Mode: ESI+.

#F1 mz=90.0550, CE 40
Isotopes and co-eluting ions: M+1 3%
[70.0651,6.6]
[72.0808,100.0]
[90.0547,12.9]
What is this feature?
The ion is C3H8NO2+. Some main peaks are unassigned, so the spectrum may be mixed. It comes off at 4.9 min.

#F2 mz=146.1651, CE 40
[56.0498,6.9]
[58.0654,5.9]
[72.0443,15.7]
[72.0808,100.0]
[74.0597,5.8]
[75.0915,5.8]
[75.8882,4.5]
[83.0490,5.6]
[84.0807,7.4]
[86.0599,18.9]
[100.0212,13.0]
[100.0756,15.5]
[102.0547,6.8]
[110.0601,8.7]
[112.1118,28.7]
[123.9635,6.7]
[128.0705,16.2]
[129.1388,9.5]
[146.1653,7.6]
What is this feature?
[M+H]+ of C7H19N3: spermidine, NCCCCNCCCN, or an isomer much like it. It comes off at 5.0 min.

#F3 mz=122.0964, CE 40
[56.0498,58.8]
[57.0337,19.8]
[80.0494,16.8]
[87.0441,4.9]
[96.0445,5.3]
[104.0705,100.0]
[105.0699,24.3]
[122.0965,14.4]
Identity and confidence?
The ion is C8H12N+. The spectrum may be mixed. It comes off at 5.1 min.

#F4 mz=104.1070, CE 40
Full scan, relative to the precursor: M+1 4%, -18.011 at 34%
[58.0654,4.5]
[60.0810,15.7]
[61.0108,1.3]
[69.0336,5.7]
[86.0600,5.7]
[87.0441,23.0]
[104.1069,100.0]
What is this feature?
The ion is C5H14NO+. It comes off at 5.0 min.

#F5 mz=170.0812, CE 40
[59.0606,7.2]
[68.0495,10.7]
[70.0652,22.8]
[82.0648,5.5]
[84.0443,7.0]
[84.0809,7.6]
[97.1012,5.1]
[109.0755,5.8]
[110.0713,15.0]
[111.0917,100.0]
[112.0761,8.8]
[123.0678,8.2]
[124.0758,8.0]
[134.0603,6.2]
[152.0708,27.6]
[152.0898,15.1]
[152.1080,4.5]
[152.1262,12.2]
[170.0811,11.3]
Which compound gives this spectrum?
Likely formula C8H11NO3 ([M+H]+, ion C8H12NO3+). The spectrum may be mixed. It comes off at 5.0 min.

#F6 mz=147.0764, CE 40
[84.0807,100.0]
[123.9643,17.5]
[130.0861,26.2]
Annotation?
Likely formula C5H10N2O3 ([M+H]+, ion C5H11N2O3+). The spectrum may be mixed. It comes off at 5.0 min.

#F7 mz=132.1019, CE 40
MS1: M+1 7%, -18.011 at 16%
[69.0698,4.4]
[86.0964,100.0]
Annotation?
Likely formula C6H13NO2 ([M+H]+, ion C6H14NO2+). Class: Carboxylic acids and derivatives. Confidence 0.78. It comes off at 5.0 min.
Peak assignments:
  m/z 86.0964 C5H12N+ loss of CH2O2
  m/z 69.0698 C5H9+ loss of CH5NO2
Possible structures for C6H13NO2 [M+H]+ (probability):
  Leucine, CC(C)CC(N)C(=O)O (0.36)
  Isoleucine, CCC(C)C(N)C(=O)O (0.07)
  none of these (0.57)

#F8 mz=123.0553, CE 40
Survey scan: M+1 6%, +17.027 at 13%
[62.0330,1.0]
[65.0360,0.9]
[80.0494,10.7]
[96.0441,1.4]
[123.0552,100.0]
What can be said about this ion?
Likely formula C6H6N2O ([M+H]+, ion C6H7N2O+). Confidence 0.87. It comes off at 5.0 min.
Peak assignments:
  m/z 123.0552 C6H7N2O+ (precursor)
  m/z 96.0441 C5H6NO+ loss of HCN
  m/z 80.0494 C5H6N+ loss of HNCO
Possible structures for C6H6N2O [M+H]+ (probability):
  Nicotinamide, NC(=O)c1cccnc1 (0.48)
  Isonicotinamide, NC(=O)c1ccncc1 (0.25)
  none of these (0.27)

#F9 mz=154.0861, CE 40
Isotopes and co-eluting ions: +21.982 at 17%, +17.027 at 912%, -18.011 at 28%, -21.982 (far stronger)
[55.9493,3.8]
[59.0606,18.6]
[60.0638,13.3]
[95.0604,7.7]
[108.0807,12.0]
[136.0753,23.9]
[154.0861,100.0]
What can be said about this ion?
Neutral losses: H2O to 136.0753, CH2O2 to 108.0807. Fragments with one fitting formula: 136.0753 C8H10NO+, 108.0807 C7H10N+, 95.0604 C5H7N2+, 59.0606 C2H7N2+. Formula: undetermined. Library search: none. It comes off at 5.0 min.

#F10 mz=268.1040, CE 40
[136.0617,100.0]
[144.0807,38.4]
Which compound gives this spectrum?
Likely Adenosine, Nc1ncnc2c1ncn2C1OC(CO)C(O)C1O (C10H13N5O4, [M+H]+). Class: Purine nucleosides. Confidence 0.79. It comes off at 5.1 min.
Peak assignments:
  m/z 136.0617 C5H6N5+ protonated adenine
Possible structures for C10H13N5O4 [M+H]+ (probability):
  Adenosine, Nc1ncnc2c1ncn2C1OC(CO)C(O)C1O (0.79)
  none of these (0.21)

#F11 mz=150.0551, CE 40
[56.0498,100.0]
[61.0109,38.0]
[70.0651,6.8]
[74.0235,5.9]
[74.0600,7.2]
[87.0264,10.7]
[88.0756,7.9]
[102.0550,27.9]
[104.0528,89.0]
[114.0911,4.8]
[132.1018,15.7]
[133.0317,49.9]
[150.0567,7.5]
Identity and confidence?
Ion formula probably C8H8NO2+. This spectrum alone may not be enough to confirm it. The spectrum may be mixed. It comes off at 4.9 min.

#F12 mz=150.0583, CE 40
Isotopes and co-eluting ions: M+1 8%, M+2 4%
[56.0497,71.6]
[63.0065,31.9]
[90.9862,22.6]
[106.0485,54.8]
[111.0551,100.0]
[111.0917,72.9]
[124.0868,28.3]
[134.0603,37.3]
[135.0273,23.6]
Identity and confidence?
The ion is C5H12NO2S+. Some main peaks are unassigned, so the spectrum may be mixed. It comes off at 5.1 min.

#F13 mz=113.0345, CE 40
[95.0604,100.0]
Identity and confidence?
Ion formula probably C4H5N2O2+. Some main peaks are unassigned, so the spectrum may be mixed. The spectrum may be mixed. It comes off at 5.1 min.

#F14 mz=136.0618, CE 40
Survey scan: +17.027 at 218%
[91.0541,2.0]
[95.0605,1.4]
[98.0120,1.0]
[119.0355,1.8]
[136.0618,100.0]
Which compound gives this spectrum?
Ion formula probably C5H6N5+. Possibly formed in the source. It comes off at 5.1 min.

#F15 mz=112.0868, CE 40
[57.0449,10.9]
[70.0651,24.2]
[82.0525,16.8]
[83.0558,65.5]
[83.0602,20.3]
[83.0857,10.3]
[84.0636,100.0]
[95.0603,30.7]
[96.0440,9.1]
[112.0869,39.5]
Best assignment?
The ion is C5H10N3+. The spectrum may be mixed. It comes off at 5.0 min.

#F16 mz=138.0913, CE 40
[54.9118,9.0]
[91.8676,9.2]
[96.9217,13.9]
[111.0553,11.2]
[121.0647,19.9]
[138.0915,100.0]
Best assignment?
The ion is C8H12NO+. The spectrum may be mixed. It comes off at 5.0 min.

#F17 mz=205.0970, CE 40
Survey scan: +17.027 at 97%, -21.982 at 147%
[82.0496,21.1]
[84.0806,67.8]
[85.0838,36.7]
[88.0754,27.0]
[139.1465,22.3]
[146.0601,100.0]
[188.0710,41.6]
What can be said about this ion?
Neutral losses: NH3 to 188.0710. Fragments with one fitting formula: 84.0806 C5H10N+. Formula: undetermined. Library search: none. It comes off at 4.9 min.

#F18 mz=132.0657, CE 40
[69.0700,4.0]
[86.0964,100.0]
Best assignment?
Ion formula probably C5H10NO3+. This spectrum alone may not be enough to confirm it. Some main peaks are unassigned, so the spectrum may be mixed. The spectrum may be mixed. It comes off at 4.9 min.

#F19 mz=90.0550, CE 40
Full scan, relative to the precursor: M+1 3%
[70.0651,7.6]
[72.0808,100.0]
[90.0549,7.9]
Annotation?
The ion is C3H8NO2+. Some main peaks are unassigned, so the spectrum may be mixed. It comes off at 5.1 min.

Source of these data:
Study organism: Homo sapiens
Mass spectrometer: Thermo Q Exactive Plus Orbitrap
Sample metadata: chromatography: HILIC; Water''s Xbridge amide (100 x 3mm, 3.5 um); material: Brain
Study: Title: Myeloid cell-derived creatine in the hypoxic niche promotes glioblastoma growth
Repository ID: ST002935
